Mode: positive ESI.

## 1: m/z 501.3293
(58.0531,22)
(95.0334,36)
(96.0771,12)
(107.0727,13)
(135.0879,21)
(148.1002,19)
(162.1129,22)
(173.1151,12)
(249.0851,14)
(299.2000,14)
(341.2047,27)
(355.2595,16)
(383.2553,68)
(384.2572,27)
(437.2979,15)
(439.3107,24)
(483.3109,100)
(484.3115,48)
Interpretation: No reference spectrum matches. Formula: undetermined. It comes off at 112 s.

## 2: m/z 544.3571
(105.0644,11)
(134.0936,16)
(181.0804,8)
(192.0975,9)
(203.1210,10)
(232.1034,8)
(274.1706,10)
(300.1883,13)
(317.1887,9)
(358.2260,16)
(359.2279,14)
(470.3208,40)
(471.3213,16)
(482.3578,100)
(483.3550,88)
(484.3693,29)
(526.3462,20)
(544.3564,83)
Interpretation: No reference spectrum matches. Formula: undetermined. Mass differences fit H2O to 526.3462. By mass alone: 105.0644 C3H9N2O2+. It comes off at 167 s.

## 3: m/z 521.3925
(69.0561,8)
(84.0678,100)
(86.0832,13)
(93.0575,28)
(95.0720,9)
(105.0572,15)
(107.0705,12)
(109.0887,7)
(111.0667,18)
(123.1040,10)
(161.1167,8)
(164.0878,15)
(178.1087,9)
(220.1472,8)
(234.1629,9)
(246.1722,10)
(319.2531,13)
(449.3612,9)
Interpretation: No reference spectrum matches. Candidate ion formulas, none certain: C30H53N2O5+ (91% of fragment height). By mass alone: 107.0705 C4H11O3+. It comes off at 127 s.

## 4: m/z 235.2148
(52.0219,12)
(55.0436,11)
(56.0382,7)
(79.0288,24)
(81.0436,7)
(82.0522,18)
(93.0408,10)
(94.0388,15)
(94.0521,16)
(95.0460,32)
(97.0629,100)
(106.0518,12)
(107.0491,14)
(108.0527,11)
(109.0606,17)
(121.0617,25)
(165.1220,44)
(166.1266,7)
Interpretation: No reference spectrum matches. Formula: undetermined. It comes off at 133 s.

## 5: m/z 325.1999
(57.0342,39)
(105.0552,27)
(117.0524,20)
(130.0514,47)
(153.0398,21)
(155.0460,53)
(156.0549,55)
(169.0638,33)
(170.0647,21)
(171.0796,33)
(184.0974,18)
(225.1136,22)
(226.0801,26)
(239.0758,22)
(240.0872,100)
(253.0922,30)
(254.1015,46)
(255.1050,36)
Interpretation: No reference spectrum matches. Formula: undetermined. By mass alone: 57.0342 C3H5O+. It comes off at 132 s.

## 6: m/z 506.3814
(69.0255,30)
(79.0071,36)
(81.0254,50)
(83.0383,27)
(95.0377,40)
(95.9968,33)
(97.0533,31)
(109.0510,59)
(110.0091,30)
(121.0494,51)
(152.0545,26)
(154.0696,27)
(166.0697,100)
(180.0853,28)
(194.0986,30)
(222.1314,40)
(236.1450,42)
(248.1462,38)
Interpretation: Best ion formula, uncertain: C30H52NO5+. Another ion of the same compound would help confirm this. It comes off at 163 s.

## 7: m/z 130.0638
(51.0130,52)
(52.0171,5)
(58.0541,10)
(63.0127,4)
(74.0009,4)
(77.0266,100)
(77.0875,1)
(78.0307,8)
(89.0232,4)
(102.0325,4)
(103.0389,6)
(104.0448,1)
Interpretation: Best ion formula, uncertain: C9H8N+. It comes off at 105 s.
Possible structures for C9H7N [M+H]+ (probability): Quinoline, c1ccc2ncccc2c1, p=0.23 | none of these, p=0.77

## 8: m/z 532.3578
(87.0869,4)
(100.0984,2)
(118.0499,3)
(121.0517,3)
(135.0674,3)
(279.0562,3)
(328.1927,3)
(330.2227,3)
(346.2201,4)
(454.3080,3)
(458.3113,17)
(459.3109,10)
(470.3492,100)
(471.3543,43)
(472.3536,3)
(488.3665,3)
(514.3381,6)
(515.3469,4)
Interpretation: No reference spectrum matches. Candidate ion formulas, none certain: C26H50N3O8+ (79% of fragment height). It comes off at 153 s.

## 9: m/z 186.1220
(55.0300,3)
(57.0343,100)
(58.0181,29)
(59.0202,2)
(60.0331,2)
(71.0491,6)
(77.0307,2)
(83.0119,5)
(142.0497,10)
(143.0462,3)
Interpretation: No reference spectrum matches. Formula: undetermined. It comes off at 113 s.

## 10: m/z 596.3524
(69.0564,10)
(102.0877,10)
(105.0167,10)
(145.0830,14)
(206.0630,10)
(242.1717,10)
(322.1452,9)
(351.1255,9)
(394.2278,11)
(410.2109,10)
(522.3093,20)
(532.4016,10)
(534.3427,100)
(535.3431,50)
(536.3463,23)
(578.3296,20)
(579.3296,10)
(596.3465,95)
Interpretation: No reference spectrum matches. Formula: undetermined. Mass differences fit NH3 to 579.3296. By mass alone: 105.0167 C3H5O4+. It comes off at 141 s.

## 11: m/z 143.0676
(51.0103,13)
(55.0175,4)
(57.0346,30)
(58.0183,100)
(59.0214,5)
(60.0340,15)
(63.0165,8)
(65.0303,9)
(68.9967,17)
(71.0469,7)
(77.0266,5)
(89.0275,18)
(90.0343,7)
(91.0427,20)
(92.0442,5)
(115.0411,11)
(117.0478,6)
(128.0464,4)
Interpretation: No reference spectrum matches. Formula: undetermined. It comes off at 109 s.

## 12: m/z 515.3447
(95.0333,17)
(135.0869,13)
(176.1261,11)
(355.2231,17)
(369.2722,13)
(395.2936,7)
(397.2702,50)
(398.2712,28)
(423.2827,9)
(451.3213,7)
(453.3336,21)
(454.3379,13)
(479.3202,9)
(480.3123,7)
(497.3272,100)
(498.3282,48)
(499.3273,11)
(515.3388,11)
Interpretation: Peaks explained: 398.2712 C25H36NO3+, 95.0333 C2H7O4+. Best ion formula, uncertain: C28H48N2NaO5+. It comes off at 122 s.

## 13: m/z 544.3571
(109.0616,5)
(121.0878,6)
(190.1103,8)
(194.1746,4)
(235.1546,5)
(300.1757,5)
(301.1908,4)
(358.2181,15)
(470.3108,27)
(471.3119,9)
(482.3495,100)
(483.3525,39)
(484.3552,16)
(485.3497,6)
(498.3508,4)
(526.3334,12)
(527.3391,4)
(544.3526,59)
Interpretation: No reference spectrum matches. Candidate ion formulas, none certain: C27H50N3O8+ (85% of fragment height). It comes off at 173 s.

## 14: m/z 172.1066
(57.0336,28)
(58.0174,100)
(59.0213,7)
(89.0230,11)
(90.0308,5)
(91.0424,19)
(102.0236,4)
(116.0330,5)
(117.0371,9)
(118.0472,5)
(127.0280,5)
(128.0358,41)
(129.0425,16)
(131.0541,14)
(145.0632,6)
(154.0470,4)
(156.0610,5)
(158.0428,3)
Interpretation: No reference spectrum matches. Formula: undetermined. By mass alone: 57.0336 C3H5O+. It comes off at 110 s.

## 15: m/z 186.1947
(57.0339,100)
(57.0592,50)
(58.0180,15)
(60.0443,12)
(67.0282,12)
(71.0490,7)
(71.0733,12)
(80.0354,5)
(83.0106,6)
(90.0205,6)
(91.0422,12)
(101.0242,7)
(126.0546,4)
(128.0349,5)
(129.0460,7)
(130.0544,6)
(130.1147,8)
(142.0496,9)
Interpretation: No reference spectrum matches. Formula: undetermined. It comes off at 100 s.

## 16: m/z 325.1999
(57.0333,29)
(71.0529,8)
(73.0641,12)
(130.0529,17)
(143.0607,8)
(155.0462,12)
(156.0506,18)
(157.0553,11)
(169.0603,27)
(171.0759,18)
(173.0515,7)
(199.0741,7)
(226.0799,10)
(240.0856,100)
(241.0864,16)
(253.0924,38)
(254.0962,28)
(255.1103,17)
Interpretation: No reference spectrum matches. Formula: undetermined. By mass alone: 57.0333 C3H5O+. It comes off at 130 s.

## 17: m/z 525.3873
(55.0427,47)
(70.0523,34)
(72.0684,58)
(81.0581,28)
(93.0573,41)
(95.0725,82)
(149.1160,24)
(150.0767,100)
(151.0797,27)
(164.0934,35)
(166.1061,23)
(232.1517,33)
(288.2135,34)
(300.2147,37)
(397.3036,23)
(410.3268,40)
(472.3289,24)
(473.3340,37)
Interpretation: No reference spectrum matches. Formula: undetermined. By mass alone: 149.1160 C7H17O3+. It comes off at 102 s.

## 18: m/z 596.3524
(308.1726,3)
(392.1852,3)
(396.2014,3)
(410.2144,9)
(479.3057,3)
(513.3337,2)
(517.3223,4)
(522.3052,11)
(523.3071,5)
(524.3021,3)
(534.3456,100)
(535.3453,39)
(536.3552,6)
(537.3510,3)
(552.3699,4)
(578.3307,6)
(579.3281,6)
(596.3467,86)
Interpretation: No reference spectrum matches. Candidate ion formulas, none certain: C30H50N3O9+ (86% of fragment height); C33H51NNaO7+ (83% of fragment height). It comes off at 139 s.

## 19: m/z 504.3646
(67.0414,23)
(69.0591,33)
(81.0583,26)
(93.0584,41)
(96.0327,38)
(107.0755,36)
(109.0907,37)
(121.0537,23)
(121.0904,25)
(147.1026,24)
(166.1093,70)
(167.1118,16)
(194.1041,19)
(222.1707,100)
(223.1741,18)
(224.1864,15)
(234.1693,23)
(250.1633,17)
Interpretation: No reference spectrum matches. Formula: undetermined. It comes off at 173 s.

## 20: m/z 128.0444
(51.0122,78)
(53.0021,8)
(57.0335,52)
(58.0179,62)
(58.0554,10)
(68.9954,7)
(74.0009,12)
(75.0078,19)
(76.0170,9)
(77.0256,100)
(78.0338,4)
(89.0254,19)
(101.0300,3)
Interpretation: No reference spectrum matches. Formula: undetermined. By mass alone: 57.0335 C3H5O+. It comes off at 109 s.

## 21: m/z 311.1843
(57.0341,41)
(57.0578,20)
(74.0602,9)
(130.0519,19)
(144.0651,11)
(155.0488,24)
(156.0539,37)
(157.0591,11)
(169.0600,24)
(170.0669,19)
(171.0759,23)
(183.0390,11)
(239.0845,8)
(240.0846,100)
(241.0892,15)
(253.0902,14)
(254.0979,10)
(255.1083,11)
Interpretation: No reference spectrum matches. Formula: undetermined. By mass alone: 74.0602 C3H8NO+, 57.0341 C3H5O+. It comes off at 117 s.

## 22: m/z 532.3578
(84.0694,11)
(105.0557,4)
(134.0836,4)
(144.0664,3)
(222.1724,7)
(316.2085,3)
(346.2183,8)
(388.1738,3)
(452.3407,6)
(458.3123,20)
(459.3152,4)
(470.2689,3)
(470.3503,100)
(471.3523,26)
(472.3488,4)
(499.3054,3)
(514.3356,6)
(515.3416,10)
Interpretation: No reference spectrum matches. Candidate ion formulas, none certain: C26H50N3O8+ (73% of fragment height). It comes off at 151 s.

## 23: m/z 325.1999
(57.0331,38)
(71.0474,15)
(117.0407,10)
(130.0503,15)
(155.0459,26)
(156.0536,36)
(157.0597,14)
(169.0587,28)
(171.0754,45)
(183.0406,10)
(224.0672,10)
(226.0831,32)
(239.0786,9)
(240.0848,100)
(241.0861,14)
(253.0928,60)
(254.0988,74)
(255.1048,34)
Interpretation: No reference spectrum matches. Formula: undetermined. By mass alone: 57.0331 C3H5O+. It comes off at 124 s.

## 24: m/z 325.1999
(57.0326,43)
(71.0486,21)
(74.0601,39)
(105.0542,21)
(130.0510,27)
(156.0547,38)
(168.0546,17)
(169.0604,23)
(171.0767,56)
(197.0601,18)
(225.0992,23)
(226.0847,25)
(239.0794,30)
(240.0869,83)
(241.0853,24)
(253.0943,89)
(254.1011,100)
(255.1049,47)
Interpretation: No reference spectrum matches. Formula: undetermined. By mass alone: 105.0542 C4H9O3+, 74.0601 C3H8NO+, 57.0326 C3H5O+. It comes off at 131 s.

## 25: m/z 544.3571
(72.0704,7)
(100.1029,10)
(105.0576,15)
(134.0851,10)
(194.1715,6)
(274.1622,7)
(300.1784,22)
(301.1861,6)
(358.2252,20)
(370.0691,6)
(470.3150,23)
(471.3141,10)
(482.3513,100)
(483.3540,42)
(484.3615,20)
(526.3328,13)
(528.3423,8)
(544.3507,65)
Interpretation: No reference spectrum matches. Candidate ion formulas, none certain: C27H50N3O8+ (77% of fragment height). It comes off at 166 s.

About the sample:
Study organism: Marine sponges, algae and tunicates
Preparation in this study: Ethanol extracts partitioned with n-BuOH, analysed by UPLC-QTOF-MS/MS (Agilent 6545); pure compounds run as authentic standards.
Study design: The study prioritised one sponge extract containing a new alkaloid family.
Method: UPLC-QTOF MS/MS, Agilent 6545
Extract: n-BuOH partition of EtOH extract
Material: marine sponge n-BuOH extract
Title: Marine Specimens Lab
